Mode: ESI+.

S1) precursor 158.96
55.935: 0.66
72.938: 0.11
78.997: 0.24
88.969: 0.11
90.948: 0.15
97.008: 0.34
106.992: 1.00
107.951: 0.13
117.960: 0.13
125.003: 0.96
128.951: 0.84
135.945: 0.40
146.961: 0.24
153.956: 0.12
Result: Likely inorganic or metal-containing ion. Estimated probability 0.80. RT 182 s.

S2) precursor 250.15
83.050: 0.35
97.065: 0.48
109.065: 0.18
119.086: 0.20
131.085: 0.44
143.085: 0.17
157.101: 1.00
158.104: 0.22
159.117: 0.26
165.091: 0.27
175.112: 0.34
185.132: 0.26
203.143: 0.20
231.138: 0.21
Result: No annotation. RT 182 s.

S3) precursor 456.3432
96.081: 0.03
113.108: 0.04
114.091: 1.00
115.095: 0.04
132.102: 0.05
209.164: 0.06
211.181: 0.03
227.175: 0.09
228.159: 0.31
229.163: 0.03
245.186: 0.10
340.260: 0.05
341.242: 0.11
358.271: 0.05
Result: By mass alone: 114.091 C6H12NO+. RT 183 s.

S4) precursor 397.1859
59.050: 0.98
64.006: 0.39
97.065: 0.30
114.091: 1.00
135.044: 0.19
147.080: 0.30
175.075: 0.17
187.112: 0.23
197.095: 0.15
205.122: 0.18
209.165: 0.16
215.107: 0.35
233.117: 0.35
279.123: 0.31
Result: By mass alone: 114.091 C6H12NO+, 97.065 C6H9O+. RT 185 s.

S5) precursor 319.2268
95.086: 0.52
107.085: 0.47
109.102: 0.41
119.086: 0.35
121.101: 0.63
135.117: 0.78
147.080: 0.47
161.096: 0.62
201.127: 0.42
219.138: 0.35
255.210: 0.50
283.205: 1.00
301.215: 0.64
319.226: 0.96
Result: By mass alone: 147.080 C10H11O+, 135.117 C10H15+, 119.086 C9H11+, 109.102 C8H13+, 107.085 C8H11+, 95.086 C7H11+. RT 185 s.

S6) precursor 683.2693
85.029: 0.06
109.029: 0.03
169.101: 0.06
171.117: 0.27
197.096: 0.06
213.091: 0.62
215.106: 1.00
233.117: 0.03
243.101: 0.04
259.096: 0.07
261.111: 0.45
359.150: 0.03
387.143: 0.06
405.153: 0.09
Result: By mass alone: 171.117 C13H15+, 85.029 C4H5O2+. RT 186 s.

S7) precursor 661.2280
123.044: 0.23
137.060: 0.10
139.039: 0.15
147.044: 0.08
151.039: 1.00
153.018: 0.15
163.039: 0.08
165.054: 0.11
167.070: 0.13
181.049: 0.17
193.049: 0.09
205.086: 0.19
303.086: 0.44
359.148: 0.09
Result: By mass alone: 151.039 C8H7O3+, 139.039 C7H7O3+, 123.044 C7H7O2+. RT 186 s.

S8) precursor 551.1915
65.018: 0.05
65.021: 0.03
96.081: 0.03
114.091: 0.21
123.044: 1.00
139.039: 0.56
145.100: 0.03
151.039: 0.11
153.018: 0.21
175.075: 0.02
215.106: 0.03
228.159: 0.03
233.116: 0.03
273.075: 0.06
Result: By mass alone: 151.039 C8H7O3+, 139.039 C7H7O3+, 123.044 C7H7O2+, 114.091 C6H12NO+. RT 188 s.

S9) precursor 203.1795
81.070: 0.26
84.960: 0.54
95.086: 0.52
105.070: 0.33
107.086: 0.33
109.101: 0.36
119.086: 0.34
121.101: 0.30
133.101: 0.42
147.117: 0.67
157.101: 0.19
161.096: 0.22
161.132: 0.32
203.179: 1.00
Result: By mass alone: 161.132 C12H17+, 147.117 C11H15+, 119.086 C9H11+, 109.101 C8H13+, 107.086 C8H11+, 105.070 C8H9+, 95.086 C7H11+, 81.070 C6H9+. RT 188 s.

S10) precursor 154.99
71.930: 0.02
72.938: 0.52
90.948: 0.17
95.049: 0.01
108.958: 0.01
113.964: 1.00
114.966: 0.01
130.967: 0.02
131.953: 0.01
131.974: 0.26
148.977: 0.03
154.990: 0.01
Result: Likely inorganic or metal-containing ion. Estimated probability 0.80. RT 190 s.

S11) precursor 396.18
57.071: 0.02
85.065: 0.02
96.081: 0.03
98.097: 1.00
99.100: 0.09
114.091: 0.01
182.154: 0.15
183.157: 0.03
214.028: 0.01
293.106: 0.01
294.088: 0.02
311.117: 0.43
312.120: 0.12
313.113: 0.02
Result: By mass alone: 98.097 C6H12N+. RT 192 s.

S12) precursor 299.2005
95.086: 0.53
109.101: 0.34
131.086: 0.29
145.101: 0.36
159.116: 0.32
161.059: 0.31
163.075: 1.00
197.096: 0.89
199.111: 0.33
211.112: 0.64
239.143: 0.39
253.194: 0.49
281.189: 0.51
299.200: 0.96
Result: By mass alone: 145.101 C11H13+, 131.086 C10H11+, 109.101 C8H13+, 95.086 C7H11+. RT 192 s.

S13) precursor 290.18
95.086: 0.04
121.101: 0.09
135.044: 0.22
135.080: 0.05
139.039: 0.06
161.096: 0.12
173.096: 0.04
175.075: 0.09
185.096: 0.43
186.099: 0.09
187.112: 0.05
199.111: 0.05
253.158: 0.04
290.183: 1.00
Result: By mass alone: 95.086 C7H11+. RT 193 s.

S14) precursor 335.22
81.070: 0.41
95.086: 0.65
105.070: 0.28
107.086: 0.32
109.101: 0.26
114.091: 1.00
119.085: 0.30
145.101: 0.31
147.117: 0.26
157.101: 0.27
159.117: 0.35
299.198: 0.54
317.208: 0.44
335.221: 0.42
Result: By mass alone: 159.117 C12H15+, 147.117 C11H15+, 145.101 C11H13+, 119.085 C9H11+, 114.091 C6H12NO+, 109.101 C8H13+, 107.086 C8H11+, 105.070 C8H9+, 95.086 C7H11+, 81.070 C6H9+. RT 193 s.

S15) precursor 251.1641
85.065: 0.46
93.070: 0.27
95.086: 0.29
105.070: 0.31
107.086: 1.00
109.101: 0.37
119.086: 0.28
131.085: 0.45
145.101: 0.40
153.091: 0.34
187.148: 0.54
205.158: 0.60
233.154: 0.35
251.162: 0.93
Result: By mass alone: 131.085 C10H11+, 119.086 C9H11+, 109.101 C8H13+, 107.086 C8H11+, 105.070 C8H9+, 95.086 C7H11+, 93.070 C7H9+, 85.065 C5H9O+. RT 193 s.

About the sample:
Sample origin: Euphorbiaceae
Instrument: Q-Exactive Plus
Preparation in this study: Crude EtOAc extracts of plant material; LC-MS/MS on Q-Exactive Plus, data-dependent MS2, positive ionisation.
Sample metadata: extract: ethyl acetate; setting: New Caledonia; method: Q-Exactive Plus, ddMS2, positive mode; material: plant crude extract
Title: New Caledonian Euphorbiaceae part2
